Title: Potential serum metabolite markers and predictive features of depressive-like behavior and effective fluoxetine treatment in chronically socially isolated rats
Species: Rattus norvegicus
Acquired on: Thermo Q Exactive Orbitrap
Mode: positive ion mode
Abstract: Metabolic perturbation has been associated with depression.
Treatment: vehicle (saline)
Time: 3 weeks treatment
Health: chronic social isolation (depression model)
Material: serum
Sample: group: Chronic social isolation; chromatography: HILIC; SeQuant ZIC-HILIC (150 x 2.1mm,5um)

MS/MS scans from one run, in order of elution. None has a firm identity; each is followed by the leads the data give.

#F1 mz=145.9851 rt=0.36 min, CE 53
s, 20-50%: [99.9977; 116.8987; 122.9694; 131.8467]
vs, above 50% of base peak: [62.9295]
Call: Reads as inorganic or metal-containing ion.

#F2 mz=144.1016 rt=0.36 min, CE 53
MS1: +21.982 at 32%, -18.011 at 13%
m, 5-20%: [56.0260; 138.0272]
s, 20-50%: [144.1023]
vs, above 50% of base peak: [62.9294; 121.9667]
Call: Best ion formula, uncertain: C7H14NO2+. Much of the strong signal is not assigned to this ion.

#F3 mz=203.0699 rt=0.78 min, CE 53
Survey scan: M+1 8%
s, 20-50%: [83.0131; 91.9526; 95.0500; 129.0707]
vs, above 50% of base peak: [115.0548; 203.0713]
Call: Best ion formula, uncertain: C12H11O3+.
Assigned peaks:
203.0713 C12H11O3+ (precursor)
129.0707 C10H9+ (C2H2O3 lost)
115.0548 C9H7+ (C3H4O3 lost)
95.0500 C6H7O+ (C6H4O2 lost)
83.0131 C4H3O2+ (C8H8O lost)

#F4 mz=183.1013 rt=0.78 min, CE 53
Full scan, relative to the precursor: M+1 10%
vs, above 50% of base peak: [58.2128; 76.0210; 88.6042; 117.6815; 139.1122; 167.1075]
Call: Ion formula C10H15O3+; adduct and structure open. Much of the strong signal is not assigned to this ion.

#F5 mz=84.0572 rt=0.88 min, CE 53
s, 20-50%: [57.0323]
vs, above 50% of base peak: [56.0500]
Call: Best ion formula, uncertain: C3H6N3+. The spectrum may be mixed.

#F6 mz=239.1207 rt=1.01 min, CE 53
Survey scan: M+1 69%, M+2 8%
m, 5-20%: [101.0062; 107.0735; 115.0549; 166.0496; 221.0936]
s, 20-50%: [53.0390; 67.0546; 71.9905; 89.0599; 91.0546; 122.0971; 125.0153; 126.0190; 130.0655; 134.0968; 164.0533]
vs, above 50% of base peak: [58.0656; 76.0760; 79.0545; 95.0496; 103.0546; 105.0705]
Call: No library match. No formula scored well.

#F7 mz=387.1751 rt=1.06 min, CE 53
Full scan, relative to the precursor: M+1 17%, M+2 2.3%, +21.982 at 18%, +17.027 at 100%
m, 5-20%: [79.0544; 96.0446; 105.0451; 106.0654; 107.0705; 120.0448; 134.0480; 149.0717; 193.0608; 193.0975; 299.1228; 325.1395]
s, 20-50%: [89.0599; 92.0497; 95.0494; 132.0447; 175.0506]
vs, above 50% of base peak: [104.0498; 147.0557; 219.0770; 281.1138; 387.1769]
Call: Ion formula C17H27N2O8+; adduct and structure open.
Assigned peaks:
387.1769 C17H27N2O8+ (precursor)
325.1395 C15H21N2O6+ (C2H6O2 lost)
281.1138 C13H17N2O5+ (C4H10O3 lost)
193.0975 C10H13N2O2+ (C7H14O6 lost)
193.0608 C9H9N2O3+ (C8H18O5 lost)
175.0506 C9H7N2O2+
149.0717 C8H9N2O+
147.0557 C8H7N2O+
132.0447 C8H6NO+
120.0448 C7H6NO+
107.0705 C4H11O3+
106.0654 C7H8N+
105.0451 C6H5N2+
104.0498 C7H6N+
96.0446 C5H6NO+
95.0494 C6H7O+
92.0497 C6H6N+
89.0599 C4H9O2+
79.0544 C6H7+

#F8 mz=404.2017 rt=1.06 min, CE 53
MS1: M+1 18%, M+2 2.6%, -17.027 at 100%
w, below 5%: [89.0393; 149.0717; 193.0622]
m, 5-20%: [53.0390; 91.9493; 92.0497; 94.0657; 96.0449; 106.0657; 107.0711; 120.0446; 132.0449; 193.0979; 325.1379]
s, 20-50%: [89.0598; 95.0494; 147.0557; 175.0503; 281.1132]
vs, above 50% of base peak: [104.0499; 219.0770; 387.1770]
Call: Best ion formula, uncertain: C17H30N3O8+.
Assigned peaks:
387.1770 C17H27N2O8+ (NH3 lost)
219.0770 C11H11N2O3+ (C6H19NO5 lost)
193.0979 C10H13N2O2+
193.0622 C9H9N2O3+
175.0503 C9H7N2O2+
149.0717 C8H9N2O+
147.0557 C8H7N2O+
132.0449 C8H6NO+
120.0446 C7H6NO+
107.0711 C4H11O3+
106.0657 C7H8N+
104.0499 C7H6N+
96.0449 C5H6NO+
95.0494 C6H7O+
94.0657 C6H8N+
92.0497 C6H6N+
89.0598 C4H9O2+
53.0390 C4H5+
Chance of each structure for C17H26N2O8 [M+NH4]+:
Cc1ccc(NC(=O)OCCOCCO)cc1NC(=O)OCCOCCO, p=22%
something else, p=78%

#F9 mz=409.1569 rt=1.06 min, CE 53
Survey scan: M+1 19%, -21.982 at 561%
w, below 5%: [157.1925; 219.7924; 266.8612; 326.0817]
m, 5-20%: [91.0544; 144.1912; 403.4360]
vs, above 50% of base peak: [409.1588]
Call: Best ion formula, uncertain: C17H26N2NaO8+. Another ion of the same compound would help confirm this.

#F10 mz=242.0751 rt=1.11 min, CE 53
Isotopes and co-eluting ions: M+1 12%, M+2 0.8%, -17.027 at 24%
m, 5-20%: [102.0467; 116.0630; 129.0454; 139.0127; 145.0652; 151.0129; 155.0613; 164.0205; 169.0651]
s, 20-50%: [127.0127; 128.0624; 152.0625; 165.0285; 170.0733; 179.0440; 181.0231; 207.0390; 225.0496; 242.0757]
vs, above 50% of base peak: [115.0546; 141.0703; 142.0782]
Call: Tentatively Hydroxynorketamine, NC1(c2ccccc2Cl)CCCC(O)C1=O (C12H14ClNO2, [M+H]+). Likely class: Benzene and substituted derivatives. What was isolated is the M+2 isotope of that ion.

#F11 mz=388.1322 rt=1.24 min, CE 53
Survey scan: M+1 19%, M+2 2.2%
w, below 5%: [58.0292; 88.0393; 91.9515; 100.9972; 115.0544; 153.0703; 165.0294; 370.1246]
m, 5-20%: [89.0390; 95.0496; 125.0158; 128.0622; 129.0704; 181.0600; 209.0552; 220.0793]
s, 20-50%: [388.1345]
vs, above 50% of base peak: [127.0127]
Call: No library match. No formula scored well.

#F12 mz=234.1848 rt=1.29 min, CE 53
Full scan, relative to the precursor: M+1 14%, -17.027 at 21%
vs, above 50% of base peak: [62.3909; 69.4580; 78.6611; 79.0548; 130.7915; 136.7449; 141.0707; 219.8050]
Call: Best ion formula, uncertain: C15H24NO+. Much of the strong signal is not assigned to this ion.

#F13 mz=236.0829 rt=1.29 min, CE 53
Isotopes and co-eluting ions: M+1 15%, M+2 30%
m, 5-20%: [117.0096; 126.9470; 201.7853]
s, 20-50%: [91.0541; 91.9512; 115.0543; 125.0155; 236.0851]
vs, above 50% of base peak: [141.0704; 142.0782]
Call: Ion formula C13H15ClNO+; adduct and structure open. A better scan would help confirm this.
Assigned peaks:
236.0851 C13H15ClNO+ (precursor)
142.0782 C11H10+•
141.0704 C11H9+ (C2H6ClNO lost)
125.0155 C7H6Cl+ (C6H9NO lost)
117.0096 C5H6ClO+ (C8H9N lost)
115.0543 C9H7+ (C4H8ClNO lost)
91.0541 C7H7+ (C6H8ClNO lost)

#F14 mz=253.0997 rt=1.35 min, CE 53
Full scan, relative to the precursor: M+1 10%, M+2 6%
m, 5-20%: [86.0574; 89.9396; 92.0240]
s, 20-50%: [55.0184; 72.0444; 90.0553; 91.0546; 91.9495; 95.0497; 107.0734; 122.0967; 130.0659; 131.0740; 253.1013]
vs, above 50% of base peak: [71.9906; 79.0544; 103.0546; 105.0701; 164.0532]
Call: Best ion formula, uncertain: C12H17N2O2S+.
Assigned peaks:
253.1013 C12H17N2O2S+ (precursor)
164.0532 C9H10NS+ (C3H7NO2 lost)
131.0740 C9H9N+•
130.0659 C9H8N+ (C3H9NO2S lost)
122.0967 C8H12N+ (C4H5NO2S lost)
105.0701 C8H9+ (C4H8N2O2S lost)
103.0546 C8H7+ (C4H10N2O2S lost)
95.0497 C6H7O+ (C6H10N2OS lost)
91.0546 C7H7+ (C5H10N2O2S lost)
90.0553 C3H8NO2+ (C9H9NS lost)
79.0544 C6H7+ (C6H10N2O2S lost)
72.0444 C3H6NO+ (C9H11NOS lost)
71.9906 C2H2NS+ (C10H15NO2 lost)
55.0184 C3H3O+ (C9H14N2OS lost)

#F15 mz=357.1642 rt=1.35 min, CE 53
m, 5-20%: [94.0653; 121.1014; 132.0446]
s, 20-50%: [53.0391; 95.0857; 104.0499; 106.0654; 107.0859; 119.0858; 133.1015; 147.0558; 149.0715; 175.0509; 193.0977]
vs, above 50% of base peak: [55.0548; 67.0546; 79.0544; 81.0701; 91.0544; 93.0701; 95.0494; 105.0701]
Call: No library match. Formula candidates: C16H25N2O7+ 0.51. Top candidate: [M+H]+ of C16H24N2O7. If C16H25N2O7+: fragment formulas: 193.0977 C10H13N2O2+, 175.0509 C9H7N2O2+, 149.0715 C8H9N2O+, 147.0558 C8H7N2O+, 133.1015 C10H13+, 132.0446 C8H6NO+, 121.1014 C9H13+, 119.0858 C9H11+, 107.0859 C8H11+, 106.0654 C7H8N+, 105.0701 C8H9+, 104.0499 C7H6N+, 95.0857 C7H11+, 95.0494 C6H7O+, 94.0653 C6H8N+, 93.0701 C7H9+, 91.0544 C7H7+, 81.0701 C6H9+, 79.0544 C6H7+, 67.0546 C5H7+, 55.0548 C4H7+, 53.0391 C4H5+. The spectrum may be mixed.

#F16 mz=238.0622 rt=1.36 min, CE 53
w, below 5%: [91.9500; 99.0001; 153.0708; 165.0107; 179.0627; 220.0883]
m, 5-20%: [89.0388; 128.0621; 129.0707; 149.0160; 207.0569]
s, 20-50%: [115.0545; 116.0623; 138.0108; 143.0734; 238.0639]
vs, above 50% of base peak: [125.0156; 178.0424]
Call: Ion C12H13ClNO2+, likely [M+H]+ of C12H12ClNO2; structure open. The spectrum may be mixed.
Assigned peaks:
238.0639 C12H13ClNO2+ (precursor)
179.0627 C11H12Cl+ (CHNO2 lost)
178.0424 C10H9ClN+ (C2H4O2 lost)
153.0708 C12H9+ (H4ClNO2 lost)
149.0160 C9H6Cl+ (C3H7NO2 lost)
143.0734 C10H9N+•
138.0108 C7H5ClN+ (C5H8O2 lost)
129.0707 C10H9+ (C2H4ClNO2 lost)
125.0156 C7H6Cl+ (C5H7NO2 lost)
116.0623 C9H8+•
115.0545 C9H7+ (C3H6ClNO2 lost)
89.0388 C7H5+ (C5H8ClNO2 lost)
Chance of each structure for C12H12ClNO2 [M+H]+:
O=NC1(c2ccccc2Cl)CCCCC1=O (in silico), p=17%
something else, p=83%

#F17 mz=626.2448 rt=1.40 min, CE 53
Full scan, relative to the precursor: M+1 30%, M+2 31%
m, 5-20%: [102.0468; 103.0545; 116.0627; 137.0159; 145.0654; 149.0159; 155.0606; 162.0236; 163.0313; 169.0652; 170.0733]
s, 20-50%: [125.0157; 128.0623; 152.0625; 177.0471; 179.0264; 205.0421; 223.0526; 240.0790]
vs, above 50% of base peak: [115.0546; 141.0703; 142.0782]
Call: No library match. No formula scored well.

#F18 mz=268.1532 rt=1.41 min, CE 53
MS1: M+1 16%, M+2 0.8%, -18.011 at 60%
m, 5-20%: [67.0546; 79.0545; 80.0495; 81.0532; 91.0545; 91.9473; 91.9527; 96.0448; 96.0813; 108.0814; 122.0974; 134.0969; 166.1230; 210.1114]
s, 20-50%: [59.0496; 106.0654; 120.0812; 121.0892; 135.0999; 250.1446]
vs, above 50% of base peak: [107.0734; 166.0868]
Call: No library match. Formula candidates: C14H22NO4+ 0.89. Top candidate: [M+H]+ of C14H21NO4. If C14H22NO4+: fragment formulas: 250.1446 C14H20NO3+, 166.1230 C10H16NO+, 166.0868 C9H12NO2+, 134.0969 C9H12N+, 122.0974 C8H12N+, 120.0812 C8H10N+, 108.0814 C7H10N+, 106.0654 C7H8N+, 96.0813 C6H10N+, 96.0448 C5H6NO+, 91.0545 C7H7+, 80.0495 C5H6N+, 79.0545 C6H7+, 67.0546 C5H7+, 59.0496 C3H7O+. Mass differences fit H2O to 250.1446.

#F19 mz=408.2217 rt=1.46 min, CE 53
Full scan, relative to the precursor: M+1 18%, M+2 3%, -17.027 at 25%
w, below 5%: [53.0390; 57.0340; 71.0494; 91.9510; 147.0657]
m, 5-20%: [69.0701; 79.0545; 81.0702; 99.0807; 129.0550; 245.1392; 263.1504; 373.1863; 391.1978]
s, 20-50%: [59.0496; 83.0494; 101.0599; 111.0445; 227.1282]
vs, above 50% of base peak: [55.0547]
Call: [M+NH4]+ of C18H30O9, probably CCC(CO)(COC(=O)CCCCC(=O)O)COC(=O)CCCCC(=O)O.
Assigned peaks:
391.1978 C18H31O9+ (NH3 lost)
373.1863 C18H29O8+ (H2O + NH3 lost)
263.1504 C12H23O6+ (*OCC(CC)(CO)COC(=O)CCCCC(=O)O)
245.1392 C12H21O5+ (*CC(CC)(CO)COC(=O)CCCCC(=O)O)
227.1282 C12H19O4+ (C6H15NO5 lost)
129.0550 C6H9O3+ (*C(=O)CCCCC(=O)O)
111.0445 C6H7O2+
101.0599 C5H9O2+ (*CCCCC(=O)O)
99.0807 C6H11O+
83.0494 C5H7O+
81.0702 C6H9+
79.0545 C6H7+
69.0701 C5H9+
59.0496 C3H7O+
55.0547 C4H7+
Chance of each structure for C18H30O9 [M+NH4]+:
CCC(CO)(COC(=O)CCCCC(=O)O)COC(=O)CCCCC(=O)O, p=74%
O=C(O)CCCCC(=O)OCC(CCCCO)OC(=O)CCCCC(=O)O, p=5%
something else, p=21%

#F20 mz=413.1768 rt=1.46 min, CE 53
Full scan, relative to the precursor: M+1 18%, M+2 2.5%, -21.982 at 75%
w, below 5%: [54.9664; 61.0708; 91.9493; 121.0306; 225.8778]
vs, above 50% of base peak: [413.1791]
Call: Ion formula C18H30NaO9+; adduct and structure open. Another ion of the same compound would help confirm this.

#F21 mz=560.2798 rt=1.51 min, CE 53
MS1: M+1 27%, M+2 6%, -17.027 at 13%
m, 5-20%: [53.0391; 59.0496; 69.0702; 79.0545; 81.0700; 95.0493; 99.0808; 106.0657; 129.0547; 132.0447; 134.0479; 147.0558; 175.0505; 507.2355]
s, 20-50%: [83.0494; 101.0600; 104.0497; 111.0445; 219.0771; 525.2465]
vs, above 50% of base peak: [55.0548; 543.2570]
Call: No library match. Formula candidates: C25H42N3O11+ 0.84. If C25H42N3O11+: fragments: 543.2570 C25H39N2O11+, 525.2465 C25H37N2O10+, 507.2355 C25H35N2O9+, 219.0771 C11H11N2O3+, 175.0505 C9H7N2O2+, 147.0558 C8H7N2O+, 132.0447 C8H6NO+, 129.0547 C6H9O3+, 111.0445 C6H7O2+, 106.0657 C7H8N+, 104.0497 C7H6N+, 101.0600 C5H9O2+, 99.0808 C6H11O+, 95.0493 C6H7O+, 83.0494 C5H7O+, 81.0700 C6H9+, 79.0545 C6H7+, 69.0702 C5H9+, 59.0496 C3H7O+, 55.0548 C4H7+, 53.0391 C4H5+. Mass differences fit NH3 to 543.2570, H2O + NH3 to 525.2465.

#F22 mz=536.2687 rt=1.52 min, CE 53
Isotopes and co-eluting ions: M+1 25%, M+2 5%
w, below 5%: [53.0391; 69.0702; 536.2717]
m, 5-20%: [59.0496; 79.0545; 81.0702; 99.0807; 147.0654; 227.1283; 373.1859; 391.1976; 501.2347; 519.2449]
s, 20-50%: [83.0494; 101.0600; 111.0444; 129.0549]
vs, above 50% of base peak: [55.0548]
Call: Tentatively CCC(COC(=O)CCCCC(=O)O)(COC(=O)CCCCC(=O)O)COC(=O)CCCCC(=O)O (C24H38O12, [M+NH4]+).
Assigned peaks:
536.2717 C24H42NO12+ (precursor)
519.2449 C24H39O12+ (NH3 lost)
501.2347 C24H37O11+ (H2O + NH3 lost)
391.1976 C18H31O9+ (C6H11NO3 lost)
373.1859 C18H29O8+ (C6H13NO4 lost)
227.1283 C12H19O4+
147.0654 C6H11O4+
129.0549 C6H9O3+
111.0444 C6H7O2+
101.0600 C5H9O2+
99.0807 C6H11O+
83.0494 C5H7O+
81.0702 C6H9+
79.0545 C6H7+
59.0496 C3H7O+
55.0548 C4H7+
53.0391 C4H5+
Chance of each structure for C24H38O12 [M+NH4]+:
CCC(COC(=O)CCCCC(=O)O)(COC(=O)CCCCC(=O)O)COC(=O)CCCCC(=O)O, p=67%
6-[5,6-bis(5-carboxypentanoyloxy)hexoxy]-6-oxohexanoic acid, O=C(O)CCCCC(=O)OCCCCC(COC(=O)CCCCC(=O)O)OC(=O)CCCCC(=O)O, p=14%
something else, p=19%
